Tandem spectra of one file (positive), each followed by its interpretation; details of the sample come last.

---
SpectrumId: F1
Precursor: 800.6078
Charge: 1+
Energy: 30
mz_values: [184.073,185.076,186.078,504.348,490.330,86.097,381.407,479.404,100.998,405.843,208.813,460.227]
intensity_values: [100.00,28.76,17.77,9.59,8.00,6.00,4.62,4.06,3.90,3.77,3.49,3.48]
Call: Best ion formula, uncertain: C45H85NO8P+. Retention 12.5 min.

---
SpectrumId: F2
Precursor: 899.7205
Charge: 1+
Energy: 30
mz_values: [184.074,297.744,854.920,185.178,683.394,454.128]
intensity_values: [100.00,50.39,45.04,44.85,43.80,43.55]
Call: Best ion formula, uncertain: C51H100N2O8P+. Retention 13.1 min.

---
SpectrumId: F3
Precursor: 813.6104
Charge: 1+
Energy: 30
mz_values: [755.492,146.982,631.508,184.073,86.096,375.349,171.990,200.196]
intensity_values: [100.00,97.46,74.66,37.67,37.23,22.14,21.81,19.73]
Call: Best ion formula, uncertain: C45H86N2O8P+. This ion alone may not settle the call. Much of the strong signal is not assigned to this ion. Retention 13.0 min.

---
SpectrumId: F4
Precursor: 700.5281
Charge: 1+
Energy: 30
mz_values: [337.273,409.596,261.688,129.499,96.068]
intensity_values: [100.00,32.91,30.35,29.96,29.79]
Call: Best ion formula, uncertain: C39H75NO7P+. A better scan would help confirm this. Much of the strong signal is not assigned to this ion. Retention 13.3 min.

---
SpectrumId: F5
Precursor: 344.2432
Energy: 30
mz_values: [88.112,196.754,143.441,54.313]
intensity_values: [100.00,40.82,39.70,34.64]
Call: Best ion formula, uncertain: C18H34NO5+. A better scan would help confirm this. Much of the strong signal is not assigned to this ion. The spectrum may be mixed. Retention 12.7 min.

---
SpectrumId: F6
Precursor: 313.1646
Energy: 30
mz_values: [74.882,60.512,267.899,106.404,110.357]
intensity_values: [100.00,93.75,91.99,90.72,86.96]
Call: Best ion formula, uncertain: C16H25O6+. This ion alone may not settle the call. Much of the strong signal is not assigned to this ion. The spectrum may be mixed. Retention 13.2 min.

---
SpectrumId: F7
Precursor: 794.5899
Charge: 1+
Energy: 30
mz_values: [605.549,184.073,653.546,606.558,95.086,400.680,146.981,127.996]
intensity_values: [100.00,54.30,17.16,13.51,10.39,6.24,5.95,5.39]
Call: Best ion formula, uncertain: C42H85NO10P+. Retention 13.3 min.
Annotated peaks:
95.086: C7H11+
184.073: C5H15NO4P+
605.549: C39H73O4+
606.558: C35H77NO4P+
653.546: C36H78O7P+

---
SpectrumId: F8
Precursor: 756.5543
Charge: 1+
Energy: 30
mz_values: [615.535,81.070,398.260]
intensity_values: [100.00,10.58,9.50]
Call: The ion is C42H79NO8P+. Retention 13.2 min.
Annotated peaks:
81.070: C6H9+
615.535: C40H71O4+

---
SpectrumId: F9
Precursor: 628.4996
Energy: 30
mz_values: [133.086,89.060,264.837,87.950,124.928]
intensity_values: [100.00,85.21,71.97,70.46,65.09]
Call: Best ion formula, uncertain: C32H70NO10+. Much of the strong signal is not assigned to this ion. The spectrum may be mixed. Retention 13.1 min.

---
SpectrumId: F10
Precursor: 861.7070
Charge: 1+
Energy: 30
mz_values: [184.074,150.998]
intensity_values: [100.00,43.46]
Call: Tentatively the lipid PC 40:1 (C48H94NO8P, [M+NH4]+). A better scan would help confirm this. Retention 13.1 min.
Annotated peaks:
184.074: C5H15NO4P+

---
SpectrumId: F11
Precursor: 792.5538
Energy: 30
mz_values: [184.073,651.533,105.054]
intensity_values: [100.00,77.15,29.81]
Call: The ion is C45H79NO8P+. Retention 12.7 min.
Annotated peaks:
105.054: C4H9O3+
184.073: C5H15NO4P+
651.533: C43H71O4+

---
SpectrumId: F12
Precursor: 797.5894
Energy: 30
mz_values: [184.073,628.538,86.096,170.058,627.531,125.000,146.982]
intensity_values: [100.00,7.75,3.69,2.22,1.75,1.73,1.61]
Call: Best ion formula, uncertain: C45H83NO8P+. Retention 12.5 min.

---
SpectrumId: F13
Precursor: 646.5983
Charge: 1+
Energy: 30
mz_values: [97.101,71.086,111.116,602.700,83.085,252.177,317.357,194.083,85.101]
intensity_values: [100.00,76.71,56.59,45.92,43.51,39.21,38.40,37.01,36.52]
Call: Best ion formula, uncertain: C38H80NO6+. This ion alone may not settle the call. Retention 12.9 min.
Annotated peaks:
71.086: C5H11+
83.085: C6H11+
85.101: C6H13+
97.101: C7H13+
111.116: C8H15+

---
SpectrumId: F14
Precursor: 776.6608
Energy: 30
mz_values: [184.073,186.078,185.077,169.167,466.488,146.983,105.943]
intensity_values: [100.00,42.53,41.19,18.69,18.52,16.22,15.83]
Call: Best ion formula, uncertain: C43H91N3O6P+. This ion alone may not settle the call. Retention 12.6 min.
Annotated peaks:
146.983: C4H4O4P+
184.073: C5H15NO4P+
186.078: C11H10N2O+•

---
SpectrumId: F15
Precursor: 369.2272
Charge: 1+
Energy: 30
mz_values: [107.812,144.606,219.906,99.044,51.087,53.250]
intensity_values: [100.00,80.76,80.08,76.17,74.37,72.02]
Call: Best ion formula, uncertain: C20H33O6+. This ion alone may not settle the call. Much of the strong signal is not assigned to this ion. Retention 13.3 min.

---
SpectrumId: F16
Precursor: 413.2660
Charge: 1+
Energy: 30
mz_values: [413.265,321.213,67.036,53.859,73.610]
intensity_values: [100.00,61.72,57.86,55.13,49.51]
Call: The ion is C24H38NaO4+. A better scan would help confirm this. Much of the strong signal is not assigned to this ion. Retention 13.3 min.

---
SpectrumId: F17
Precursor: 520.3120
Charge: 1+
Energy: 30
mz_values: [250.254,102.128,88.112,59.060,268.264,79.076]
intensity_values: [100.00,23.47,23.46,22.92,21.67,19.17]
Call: Small ions: 88.112 C5H14N+, 59.060 C2H7N2+. Formula: undetermined. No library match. The spectrum may be mixed. Retention 13.0 min.

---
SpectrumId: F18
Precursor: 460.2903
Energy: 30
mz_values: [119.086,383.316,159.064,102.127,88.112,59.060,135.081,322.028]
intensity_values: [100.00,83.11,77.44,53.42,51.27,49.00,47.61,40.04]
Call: Best ion formula, uncertain: C23H42NO8+. The call may need more than this one scan. The spectrum may be mixed. Retention 13.4 min.
Annotated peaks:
119.086: C9H11+
135.081: C9H11O+
159.064: C7H11O4+

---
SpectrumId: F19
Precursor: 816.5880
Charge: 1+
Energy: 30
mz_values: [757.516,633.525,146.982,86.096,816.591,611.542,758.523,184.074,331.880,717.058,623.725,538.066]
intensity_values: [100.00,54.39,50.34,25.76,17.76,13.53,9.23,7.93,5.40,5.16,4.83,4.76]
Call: The ion is C46H84NNaO7P+. Retention 13.4 min.

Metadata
MS platform: Thermo Orbitrap ID-X Tribrid
Method: positive mode lipidomics, C18
Run type: pooled QC
This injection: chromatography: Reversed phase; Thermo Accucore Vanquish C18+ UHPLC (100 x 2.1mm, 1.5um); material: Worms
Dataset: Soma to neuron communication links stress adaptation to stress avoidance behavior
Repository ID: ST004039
